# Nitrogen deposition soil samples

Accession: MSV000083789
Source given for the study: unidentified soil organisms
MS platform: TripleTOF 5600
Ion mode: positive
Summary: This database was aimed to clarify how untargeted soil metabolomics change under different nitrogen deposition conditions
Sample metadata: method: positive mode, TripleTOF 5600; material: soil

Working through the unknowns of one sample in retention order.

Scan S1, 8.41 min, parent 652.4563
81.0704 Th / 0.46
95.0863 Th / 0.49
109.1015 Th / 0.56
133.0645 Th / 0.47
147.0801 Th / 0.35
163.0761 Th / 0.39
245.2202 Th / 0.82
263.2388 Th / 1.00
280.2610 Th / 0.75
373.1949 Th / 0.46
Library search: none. No formula scored well. Low-mass fragments fit 109.1015 C8H13+, 95.0863 C7H11+, 81.0704 C6H9+.

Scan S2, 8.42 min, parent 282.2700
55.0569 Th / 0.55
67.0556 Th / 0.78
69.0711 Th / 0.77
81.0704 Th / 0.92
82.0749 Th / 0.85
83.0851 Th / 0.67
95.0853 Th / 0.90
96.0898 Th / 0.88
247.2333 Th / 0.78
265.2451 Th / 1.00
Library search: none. No formula scored well. Neutral losses: NH3 to 265.2451, H2O + NH3 to 247.2333. Low-mass fragments fit 81.0704 C6H9+, 69.0711 C5H9+, 67.0556 C5H7+.

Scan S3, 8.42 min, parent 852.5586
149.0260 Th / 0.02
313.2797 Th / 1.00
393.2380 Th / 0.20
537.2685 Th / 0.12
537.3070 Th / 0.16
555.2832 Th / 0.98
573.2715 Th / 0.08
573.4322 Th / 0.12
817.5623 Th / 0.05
Ion formula probably C43H83NO13P+.
Assigned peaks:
  m/z 537.2685 C21H46O13P+
  m/z 537.3070 C22H50O12P+
  m/z 573.2715 C24H46O13P+

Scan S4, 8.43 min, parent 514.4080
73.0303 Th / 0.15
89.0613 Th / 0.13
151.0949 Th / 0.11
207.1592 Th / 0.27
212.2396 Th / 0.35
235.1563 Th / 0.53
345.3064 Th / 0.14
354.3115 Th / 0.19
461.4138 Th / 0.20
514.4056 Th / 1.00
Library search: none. No formula scored well. Low-mass fragments fit 89.0613 C4H9O2+. Possible markers: 89.0613 (polyethylene glycol unit).

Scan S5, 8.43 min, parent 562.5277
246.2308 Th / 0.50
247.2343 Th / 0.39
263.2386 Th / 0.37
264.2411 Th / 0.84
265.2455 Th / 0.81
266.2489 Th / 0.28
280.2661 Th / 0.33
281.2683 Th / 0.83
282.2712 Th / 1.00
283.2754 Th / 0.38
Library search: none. No formula scored well.

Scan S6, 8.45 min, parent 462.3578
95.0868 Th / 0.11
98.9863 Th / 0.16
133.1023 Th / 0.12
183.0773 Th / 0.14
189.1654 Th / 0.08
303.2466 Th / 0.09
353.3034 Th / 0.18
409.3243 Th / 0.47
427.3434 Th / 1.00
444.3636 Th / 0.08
Ion formula probably C28H48NO4+.
Assigned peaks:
  m/z 95.0868 C7H11+
  m/z 133.1023 C10H13+
  m/z 189.1654 C14H21+
  m/z 353.3034 C22H41O3+

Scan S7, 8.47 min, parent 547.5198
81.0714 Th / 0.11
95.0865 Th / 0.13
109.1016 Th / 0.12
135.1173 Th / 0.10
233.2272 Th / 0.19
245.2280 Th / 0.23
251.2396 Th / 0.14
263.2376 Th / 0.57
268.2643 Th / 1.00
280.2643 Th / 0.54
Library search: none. Tentative formulas, best first: C35H67N2O2+ (score 0.57, explains 97%). If C35H67N2O2+: assigned ions: 280.2643 C18H34NO+, 268.2643 C17H34NO+, 263.2376 C18H31O+, 251.2396 C17H31O+, 245.2280 C18H29+, 233.2272 C17H29+, 135.1173 C10H15+, 109.1016 C8H13+, 95.0865 C7H11+, 81.0714 C6H9+.

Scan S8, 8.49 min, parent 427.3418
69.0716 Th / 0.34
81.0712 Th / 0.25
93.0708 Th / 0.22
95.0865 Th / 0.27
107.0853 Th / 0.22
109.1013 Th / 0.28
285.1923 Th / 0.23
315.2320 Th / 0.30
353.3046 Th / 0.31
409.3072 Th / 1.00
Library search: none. No formula scored well. Low-mass fragments fit 95.0865 C7H11+, 93.0708 C7H9+, 81.0712 C6H9+, 69.0716 C5H9+.

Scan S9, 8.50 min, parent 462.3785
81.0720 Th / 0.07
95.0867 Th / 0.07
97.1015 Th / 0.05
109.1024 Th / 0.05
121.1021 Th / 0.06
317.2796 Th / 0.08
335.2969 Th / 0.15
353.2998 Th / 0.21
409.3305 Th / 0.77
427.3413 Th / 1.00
Likely the lipid MG 22:1;O2 (C25H48O6, [M+NH4]+).
Assigned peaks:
  m/z 95.0867 C7H11+
  m/z 97.1015 C7H13+
  m/z 109.1024 C8H13+
  m/z 121.1021 C9H13+
  m/z 335.2969 C22H39O2+
  m/z 409.3305 C25H45O4+ loss of 2 H2O + NH3
  m/z 427.3413 C25H47O5+ loss of H2O + NH3

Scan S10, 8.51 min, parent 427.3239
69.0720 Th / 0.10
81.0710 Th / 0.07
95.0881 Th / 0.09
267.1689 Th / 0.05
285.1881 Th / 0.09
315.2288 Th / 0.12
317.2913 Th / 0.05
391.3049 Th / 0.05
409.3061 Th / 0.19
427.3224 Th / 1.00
Ion formula probably C28H43O3+. This scan alone may not settle the call.

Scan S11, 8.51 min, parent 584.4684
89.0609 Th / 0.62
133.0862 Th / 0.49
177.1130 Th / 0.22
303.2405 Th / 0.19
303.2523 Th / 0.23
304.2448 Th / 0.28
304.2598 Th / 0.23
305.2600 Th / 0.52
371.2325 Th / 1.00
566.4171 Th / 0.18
Ion formula probably C30H66NO9+.

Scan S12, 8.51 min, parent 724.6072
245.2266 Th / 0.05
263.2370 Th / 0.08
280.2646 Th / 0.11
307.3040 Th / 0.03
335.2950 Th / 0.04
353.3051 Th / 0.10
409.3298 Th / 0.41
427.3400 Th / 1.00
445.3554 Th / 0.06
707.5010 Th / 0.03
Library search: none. Tentative formulas, best first: C43H82NO7+ (score 0.41, explains 74%).

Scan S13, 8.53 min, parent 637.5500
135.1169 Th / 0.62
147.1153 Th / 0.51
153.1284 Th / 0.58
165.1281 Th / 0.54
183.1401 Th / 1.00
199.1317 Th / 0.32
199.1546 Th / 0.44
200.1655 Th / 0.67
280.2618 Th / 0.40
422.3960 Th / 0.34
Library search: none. No formula scored well.

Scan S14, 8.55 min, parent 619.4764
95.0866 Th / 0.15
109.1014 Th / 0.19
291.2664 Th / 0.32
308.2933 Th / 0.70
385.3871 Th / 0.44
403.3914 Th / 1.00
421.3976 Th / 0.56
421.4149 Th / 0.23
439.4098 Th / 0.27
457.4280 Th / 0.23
Ion formula C34H67O9+; adduct and structure open. This scan alone may not settle the call.

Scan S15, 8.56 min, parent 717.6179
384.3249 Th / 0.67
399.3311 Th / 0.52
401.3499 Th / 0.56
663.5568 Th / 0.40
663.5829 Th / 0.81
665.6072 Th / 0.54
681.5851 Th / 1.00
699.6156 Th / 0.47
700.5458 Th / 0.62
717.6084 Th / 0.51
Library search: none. No formula scored well. Neutral losses: 3 H2O to 663.5829.

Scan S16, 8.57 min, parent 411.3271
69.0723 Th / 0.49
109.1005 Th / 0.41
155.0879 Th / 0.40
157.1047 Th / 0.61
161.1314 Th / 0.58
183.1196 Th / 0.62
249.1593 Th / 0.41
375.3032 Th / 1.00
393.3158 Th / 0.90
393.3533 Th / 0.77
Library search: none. No formula scored well. Neutral losses: H2O to 393.3158.

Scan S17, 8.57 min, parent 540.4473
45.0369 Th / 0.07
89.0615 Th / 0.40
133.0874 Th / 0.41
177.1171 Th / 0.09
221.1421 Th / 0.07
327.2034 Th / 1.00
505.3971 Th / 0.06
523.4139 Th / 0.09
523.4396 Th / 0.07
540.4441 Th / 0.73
Tentatively CCCCCCCCCCCCCCOCCOCCOCCOCCOCCOCCOCCO or a related isomer (C28H58O8, [M+NH4]+). Likely class: Organooxygen compounds.
Assigned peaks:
  m/z 327.2034 C14H31O8+
  m/z 540.4441 C28H62NO8+ precursor
Ranked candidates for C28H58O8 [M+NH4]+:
  CCCCCCCCCCCCCCOCCOCCOCCOCCOCCOCCOCCO 0.58
  not listed 0.42

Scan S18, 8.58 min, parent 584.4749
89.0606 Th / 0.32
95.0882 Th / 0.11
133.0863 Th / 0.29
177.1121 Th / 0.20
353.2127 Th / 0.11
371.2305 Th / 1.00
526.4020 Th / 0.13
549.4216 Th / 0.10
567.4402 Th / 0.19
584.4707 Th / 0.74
Likely formula C30H62O9 ([M+NH4]+, ion C30H66NO9+).
Assigned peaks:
  m/z 89.0606 C4H9O2+
  m/z 133.0863 C6H13O3+
  m/z 177.1121 C8H17O4+
  m/z 371.2305 C16H35O9+
  m/z 584.4707 C30H66NO9+ precursor
Ranked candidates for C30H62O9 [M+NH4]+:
  CCCCCCCCCCCCCCOCCOCCOCCOCCOCCOCCOCCOCCO 0.43
  CCCCCCCCCCCCC(C)OCCOCCOCCOCCOCCOCCOCCOCCO (in silico) 0.05
  not listed 0.52

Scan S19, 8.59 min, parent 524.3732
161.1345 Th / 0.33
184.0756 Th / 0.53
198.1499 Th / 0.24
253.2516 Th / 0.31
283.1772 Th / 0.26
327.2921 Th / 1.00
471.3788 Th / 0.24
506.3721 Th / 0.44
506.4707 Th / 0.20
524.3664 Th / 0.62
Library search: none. No formula scored well.

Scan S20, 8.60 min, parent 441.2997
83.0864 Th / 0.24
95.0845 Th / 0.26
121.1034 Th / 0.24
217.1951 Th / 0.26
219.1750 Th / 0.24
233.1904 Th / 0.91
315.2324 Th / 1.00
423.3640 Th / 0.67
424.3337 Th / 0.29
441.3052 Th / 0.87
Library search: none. No formula scored well. Low-mass fragments fit 83.0864 C6H11+.

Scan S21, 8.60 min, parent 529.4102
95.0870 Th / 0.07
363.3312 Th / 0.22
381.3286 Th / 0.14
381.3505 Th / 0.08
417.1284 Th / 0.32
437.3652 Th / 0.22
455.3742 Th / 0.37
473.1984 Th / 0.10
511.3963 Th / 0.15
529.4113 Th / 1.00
Ion formula probably C30H57O7+.
Assigned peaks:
  m/z 95.0870 C7H11+
  m/z 381.3505 C28H45+
  m/z 437.3652 C27H49O4+ loss of C3H8O3
  m/z 455.3742 C27H51O5+ loss of C3H6O2
  m/z 511.3963 C30H55O6+ loss of H2O
  m/z 529.4113 C30H57O7+ precursor

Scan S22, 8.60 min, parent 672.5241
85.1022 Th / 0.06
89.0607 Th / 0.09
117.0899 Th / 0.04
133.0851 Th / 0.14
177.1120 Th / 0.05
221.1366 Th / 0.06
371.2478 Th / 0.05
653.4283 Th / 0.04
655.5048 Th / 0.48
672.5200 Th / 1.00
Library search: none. No formula scored well. Low-mass fragments fit 89.0607 C4H9O2+, 85.1022 C6H13+. Possible markers: 89.0607 (polyethylene glycol unit).

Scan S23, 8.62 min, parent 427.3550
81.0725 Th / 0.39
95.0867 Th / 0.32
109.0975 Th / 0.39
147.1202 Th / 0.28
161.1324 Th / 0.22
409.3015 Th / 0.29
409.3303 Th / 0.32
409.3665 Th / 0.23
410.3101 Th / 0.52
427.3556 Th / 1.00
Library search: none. No formula scored well. Low-mass fragments fit 95.0867 C7H11+.

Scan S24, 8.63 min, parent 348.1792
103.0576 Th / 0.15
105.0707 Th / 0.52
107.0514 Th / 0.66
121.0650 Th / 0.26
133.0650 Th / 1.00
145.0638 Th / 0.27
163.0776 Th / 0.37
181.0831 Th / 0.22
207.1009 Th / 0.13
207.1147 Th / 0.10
Likely formula C19H22O5 ([M+NH4]+, ion C19H26NO5+).
Assigned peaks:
  m/z 105.0707 C8H9+
  m/z 121.0650 C8H9O+
  m/z 133.0650 C9H9O+
  m/z 145.0638 C10H9O+
  m/z 207.1009 C12H15O3+
Ranked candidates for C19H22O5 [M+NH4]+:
  OCC(O)COc1ccc(Cc2ccc(OCC3CO3)cc2)cc1 0.13
  OCC(O)COc1ccccc1Cc1ccccc1OCC1CO1 0.06
  OCC(O)COc1ccccc1Cc1ccc(OCC2CO2)cc1 0.05
  not listed 0.76

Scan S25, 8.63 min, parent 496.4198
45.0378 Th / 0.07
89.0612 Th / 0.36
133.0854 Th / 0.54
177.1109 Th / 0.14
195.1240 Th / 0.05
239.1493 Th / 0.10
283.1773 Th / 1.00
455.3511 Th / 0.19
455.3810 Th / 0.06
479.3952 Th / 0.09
Likely formula C26H54O7 ([M+NH4]+, ion C26H58NO7+).
Assigned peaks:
  m/z 195.1240 C8H19O5+
  m/z 239.1493 C10H23O6+
  m/z 283.1773 C12H27O7+
  m/z 479.3952 C26H55O7+ loss of NH3
Ranked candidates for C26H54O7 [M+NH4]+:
  3,6,9,12,15,18-Hexaoxadotriacontan-1-ol, CCCCCCCCCCCCCCOCCOCCOCCOCCOCCOCCO 0.30
  CCCCCCCCCCCCC(C)OCCOCCOCCOCCOCCOCCO (in silico) 0.07
  not listed 0.63

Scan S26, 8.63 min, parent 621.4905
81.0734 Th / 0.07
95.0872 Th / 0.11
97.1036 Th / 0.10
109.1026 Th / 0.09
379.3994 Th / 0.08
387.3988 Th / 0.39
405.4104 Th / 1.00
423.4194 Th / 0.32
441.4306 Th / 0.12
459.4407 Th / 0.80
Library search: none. Tentative formulas, best first: C41H65O4+ (score 0.41, explains 73%). Neutral losses: C6H10O5 to 459.4407, C6H12O6 to 441.4306. Low-mass fragments fit 109.1026 C8H13+, 95.0872 C7H11+.

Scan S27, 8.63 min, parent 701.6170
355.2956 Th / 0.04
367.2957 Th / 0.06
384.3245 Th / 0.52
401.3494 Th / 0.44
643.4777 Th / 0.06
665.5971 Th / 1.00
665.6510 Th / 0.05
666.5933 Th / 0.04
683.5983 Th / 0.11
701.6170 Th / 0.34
Tentatively CCCCCCC(O)CCCCCCCCCCC(=O)NCc1cccc(CNC(=O)CCCCCCCCCCC(O)CCCCCC)c1 or a related isomer (C44H80N2O4, [M+H]+).
Assigned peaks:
  m/z 355.2956 C20H39N2O3+
  m/z 367.2957 C21H39N2O3+
  m/z 665.5971 C44H77N2O2+ loss of 2 H2O
  m/z 701.6170 C44H81N2O4+ precursor
Ranked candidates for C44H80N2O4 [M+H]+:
  CCCCCCC(O)CCCCCCCCCCC(=O)NCc1cccc(CNC(=O)CCCCCCCCCCC(O)CCCCCC)c1 0.55
  CCCCCCC(O)CCCCCCCCCCC(=O)NCc1ccc(CNC(=O)CCCCCCCCCCC(O)CCCCCC)cc1 0.05
  not listed 0.40

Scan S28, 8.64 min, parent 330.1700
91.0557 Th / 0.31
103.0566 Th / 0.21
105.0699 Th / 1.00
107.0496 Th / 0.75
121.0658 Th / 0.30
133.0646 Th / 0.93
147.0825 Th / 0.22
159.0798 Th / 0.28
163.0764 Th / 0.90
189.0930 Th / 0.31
Tentatively c1cc(OCC2CO2)ccc1Cc1ccc(OCC2CO2)cc1 or a related isomer (C19H20O4, [M+NH4]+).
Assigned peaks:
  m/z 91.0557 C7H7+
  m/z 105.0699 C8H9+
  m/z 107.0496 C7H7O+
  m/z 121.0658 C8H9O+
  m/z 133.0646 C9H9O+
  m/z 159.0798 C11H11O+
  m/z 163.0764 C10H11O2+
  m/z 189.0930 C12H13O2+
Ranked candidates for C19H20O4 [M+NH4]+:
  c1cc(OCC2CO2)ccc1Cc1ccc(OCC2CO2)cc1 0.30
  c1ccc(OCC2CO2)c(Cc2ccccc2OCC2CO2)c1 0.12
  c1ccc(OCC2CO2)c(Cc2ccc(OCC3CO3)cc2)c1 0.07
  not listed 0.51

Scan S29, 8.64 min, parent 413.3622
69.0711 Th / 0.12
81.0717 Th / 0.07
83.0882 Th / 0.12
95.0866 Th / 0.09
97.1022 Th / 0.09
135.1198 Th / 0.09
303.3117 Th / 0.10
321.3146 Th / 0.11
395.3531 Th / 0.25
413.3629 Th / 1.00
Ion formula C25H49O4+; adduct and structure open.
Assigned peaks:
  m/z 69.0711 C5H9+
  m/z 95.0866 C7H11+
  m/z 97.1022 C7H13+
  m/z 321.3146 C22H41O+ loss of C3H8O3
  m/z 395.3531 C25H47O3+ loss of H2O
  m/z 413.3629 C25H49O4+ precursor

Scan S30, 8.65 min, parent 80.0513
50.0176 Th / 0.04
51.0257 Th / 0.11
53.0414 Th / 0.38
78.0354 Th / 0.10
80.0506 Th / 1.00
Ion formula C5H6N+; adduct and structure open.

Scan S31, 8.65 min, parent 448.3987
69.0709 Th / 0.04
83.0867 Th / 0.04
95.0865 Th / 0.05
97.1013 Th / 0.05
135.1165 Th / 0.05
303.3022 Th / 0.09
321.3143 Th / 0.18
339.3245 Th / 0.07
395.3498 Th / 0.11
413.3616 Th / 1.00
Tentatively the lipid MG 22:0;O (C25H50O5, [M+NH4]+).
Assigned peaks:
  m/z 69.0709 C5H9+
  m/z 83.0867 C6H11+
  m/z 95.0865 C7H11+
  m/z 97.1013 C7H13+
  m/z 135.1165 C10H15+
  m/z 321.3143 C22H41O+
  m/z 339.3245 C22H43O2+
  m/z 395.3498 C25H47O3+ loss of 2 H2O + NH3
  m/z 413.3616 C25H49O4+ loss of H2O + NH3

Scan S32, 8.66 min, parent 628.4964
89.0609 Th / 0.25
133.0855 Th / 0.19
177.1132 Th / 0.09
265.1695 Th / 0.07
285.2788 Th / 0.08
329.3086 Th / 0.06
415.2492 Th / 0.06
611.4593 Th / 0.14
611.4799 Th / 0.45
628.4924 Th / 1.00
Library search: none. No formula scored well. Low-mass fragments fit 89.0609 C4H9O2+. Possible markers: 89.0609 (polyethylene glycol unit).

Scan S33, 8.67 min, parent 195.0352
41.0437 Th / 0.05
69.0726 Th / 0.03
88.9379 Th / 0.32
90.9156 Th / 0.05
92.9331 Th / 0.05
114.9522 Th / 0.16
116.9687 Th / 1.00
Likely inorganic or metal-containing ion.

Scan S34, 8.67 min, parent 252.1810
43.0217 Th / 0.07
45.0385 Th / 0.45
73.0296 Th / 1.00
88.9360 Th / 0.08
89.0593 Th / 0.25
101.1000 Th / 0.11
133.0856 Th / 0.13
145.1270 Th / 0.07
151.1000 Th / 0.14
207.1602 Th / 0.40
Tentatively 2-[2-(2-butoxyethoxy)ethoxy]ethyl formate, CCCCOCCOCCOCCOC=O (C11H22O5, [M+NH4]+).
Assigned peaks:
  m/z 73.0296 C3H5O2+
  m/z 89.0593 C4H9O2+
  m/z 133.0856 C6H13O3+
  m/z 207.1602 C10H23O4+ loss of CH3NO
Ranked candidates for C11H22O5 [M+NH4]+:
  2-[2-(2-butoxyethoxy)ethoxy]ethyl formate, CCCCOCCOCCOCCOC=O 0.59
  not listed 0.41
